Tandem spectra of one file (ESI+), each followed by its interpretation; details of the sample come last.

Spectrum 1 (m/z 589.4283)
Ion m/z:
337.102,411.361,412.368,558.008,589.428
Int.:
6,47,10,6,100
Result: Ion formula probably C30H62NaO9+. Another ion of the same compound would help confirm this. Estimated probability 0.66. tR 8.0 min.

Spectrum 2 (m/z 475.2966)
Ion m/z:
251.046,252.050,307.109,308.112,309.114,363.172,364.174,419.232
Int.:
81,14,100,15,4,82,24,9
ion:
C12H12O4P+,-,C16H20O4P+,-,-,C20H28O4P+,-,C24H36O4P+ (loss of C4H8)
Result: Tentatively bis(2,4-ditert-butylphenyl) hydrogen phosphate, CC(C)(C)c1ccc(OP(=O)(O)Oc2ccc(C(C)(C)C)cc2C(C)(C)C)c(C(C)(C)C)c1 (C28H43O4P, [M+H]+). Likely class: Organic phosphoric acids and derivatives. Estimated probability 0.57. tR 8.1 min.
Ranked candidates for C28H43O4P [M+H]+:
bis(2,4-ditert-butylphenyl) hydrogen phosphate, CC(C)(C)c1ccc(OP(=O)(O)Oc2ccc(C(C)(C)C)cc2C(C)(C)C)c(C(C)(C)C)c1: 0.57
other: 0.43

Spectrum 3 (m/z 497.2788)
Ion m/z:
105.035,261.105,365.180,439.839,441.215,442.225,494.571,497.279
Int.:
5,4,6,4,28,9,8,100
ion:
C7H5O+,-,-,-,C24H35NaO4P+ (loss of C4H8),-,-,C28H43NaO4P+ precursor
Result: Tentatively bis(2,4-ditert-butylphenyl) hydrogen phosphate, CC(C)(C)c1ccc(OP(=O)(O)Oc2ccc(C(C)(C)C)cc2C(C)(C)C)c(C(C)(C)C)c1 (C28H43O4P, [M+Na]+). Likely class: Organic phosphoric acids and derivatives. Another ion of the same compound would help confirm this. Estimated probability 0.54. tR 8.2 min.

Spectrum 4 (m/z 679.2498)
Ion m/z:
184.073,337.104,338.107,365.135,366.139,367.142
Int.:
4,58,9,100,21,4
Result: Ranked ion formulas (unconfirmed): C29H43O18+ (score 0.09, explains 96%). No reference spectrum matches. tR 8.2 min.

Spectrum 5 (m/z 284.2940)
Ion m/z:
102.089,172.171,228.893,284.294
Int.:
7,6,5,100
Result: Ion formula probably C18H38NO+. tR 8.5 min.

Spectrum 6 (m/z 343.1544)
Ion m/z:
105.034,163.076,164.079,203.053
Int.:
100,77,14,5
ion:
C7H5O+,C10H11O2+,-,-
Result: Tentatively Di(propylene glycol) dibenzoate, CC(COCC(C)OC(=O)c1ccccc1)OC(=O)c1ccccc1 (C20H22O5, [M+H]+). Likely class: Benzene and substituted derivatives. Estimated probability 0.60. tR 8.8 min.
Ranked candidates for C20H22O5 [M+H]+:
Di(propylene glycol) dibenzoate, CC(COCC(C)OC(=O)c1ccccc1)OC(=O)c1ccccc1: 0.60
2-(2-benzoyloxypropoxy)propyl benzoate, CC(COC(=O)c1ccccc1)OCC(C)OC(=O)c1ccccc1: 0.11
3-(3-benzoyloxypropoxy)propyl benzoate, O=C(OCCCOCCCOC(=O)c1ccccc1)c1ccccc1: 0.10
2-(1-benzoyloxypropan-2-yloxy)propyl benzoate, CC(COC(=O)c1ccccc1)OC(C)COC(=O)c1ccccc1: 0.09
other: 0.10

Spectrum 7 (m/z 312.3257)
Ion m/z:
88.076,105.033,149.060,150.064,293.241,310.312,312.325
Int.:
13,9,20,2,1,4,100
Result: Composition C20H42NO+; not identified further. This scan alone may not settle the call. tR 8.9 min.

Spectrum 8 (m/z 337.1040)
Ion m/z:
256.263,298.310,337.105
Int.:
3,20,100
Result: Ion formula probably C18H18NaO5+. This scan alone may not settle the call. tR 9.1 min.

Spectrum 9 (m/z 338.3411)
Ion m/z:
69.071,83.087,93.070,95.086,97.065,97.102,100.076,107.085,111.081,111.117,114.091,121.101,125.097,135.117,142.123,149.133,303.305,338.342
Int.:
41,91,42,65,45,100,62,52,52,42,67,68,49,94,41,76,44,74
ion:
C5H9+,C6H11+,C7H9+,C7H11+,C6H9O+,C7H13+,C5H10NO+,C8H11+,C7H11O+,C8H15+,C6H12NO+,C9H13+,C8H13O+,C10H15+,C8H16NO+,C11H17+,C22H39+ (loss of H2O + NH3),C22H44NO+ precursor
Result: Ion C22H44NO+, likely [M+H]+ of C22H43NO; structure open. Likely class: Fatty Acyls. Estimated probability 0.96. tR 9.2 min.

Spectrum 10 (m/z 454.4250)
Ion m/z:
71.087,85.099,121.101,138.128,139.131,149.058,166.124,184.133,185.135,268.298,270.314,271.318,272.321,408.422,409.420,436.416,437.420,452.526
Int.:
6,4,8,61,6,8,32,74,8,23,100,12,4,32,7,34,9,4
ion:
C5H11+,-,C9H13+,C9H16N+,-,-,C10H16NO+,C10H18NO2+,-,C18H38N+,C18H40N+,-,-,C27H54NO+ (loss of CH2O2),-,C28H54NO2+ (loss of H2O),-,-
Result: [M+H]+ of C28H55NO3; a weak lead is 10-(octadecylamino)-10-oxodecanoic acid, CCCCCCCCCCCCCCCCCCNC(=O)CCCCCCCCC(=O)O or something close to it. Likely class: Fatty Acyls. Estimated probability 0.69. tR 9.2 min.
Ranked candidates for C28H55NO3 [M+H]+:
10-(octadecylamino)-10-oxodecanoic acid, CCCCCCCCCCCCCCCCCCNC(=O)CCCCCCCCC(=O)O: 0.69
other: 0.31

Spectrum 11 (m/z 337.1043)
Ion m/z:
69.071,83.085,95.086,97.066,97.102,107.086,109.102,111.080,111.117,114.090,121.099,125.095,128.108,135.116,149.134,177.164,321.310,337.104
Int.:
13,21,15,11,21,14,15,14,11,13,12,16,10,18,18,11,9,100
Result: Ion formula probably C18H18NaO5+. This scan alone may not settle the call. tR 9.2 min.

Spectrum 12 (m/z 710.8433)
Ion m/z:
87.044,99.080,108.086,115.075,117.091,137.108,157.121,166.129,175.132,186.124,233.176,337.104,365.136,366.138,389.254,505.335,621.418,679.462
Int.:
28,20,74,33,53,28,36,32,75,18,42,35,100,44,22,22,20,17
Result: Fragments with one fitting formula: 137.108 C8H13N2+, 87.044 C4H7O2+. No confident formula. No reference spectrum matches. tR 9.3 min.

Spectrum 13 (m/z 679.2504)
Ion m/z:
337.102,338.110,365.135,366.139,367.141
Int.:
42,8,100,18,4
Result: Ranked ion formulas (unconfirmed): C29H43O18+ (score 0.08, explains 100%). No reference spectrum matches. tR 9.3 min.

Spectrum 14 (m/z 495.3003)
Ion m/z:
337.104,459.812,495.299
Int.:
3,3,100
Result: Composition C29H45NaO3P+; not identified further. Another ion of the same compound would help confirm this. tR 9.3 min.

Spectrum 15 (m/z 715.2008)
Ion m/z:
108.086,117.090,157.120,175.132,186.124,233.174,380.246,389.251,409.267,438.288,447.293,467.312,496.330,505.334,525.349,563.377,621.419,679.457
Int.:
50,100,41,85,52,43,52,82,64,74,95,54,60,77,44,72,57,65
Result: No confident formula. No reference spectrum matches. tR 9.5 min.

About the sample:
Mass spectrometer: maXis
Sample metadata: run type: blank; method: C18 RP-UPLC maXis Impact positive mode
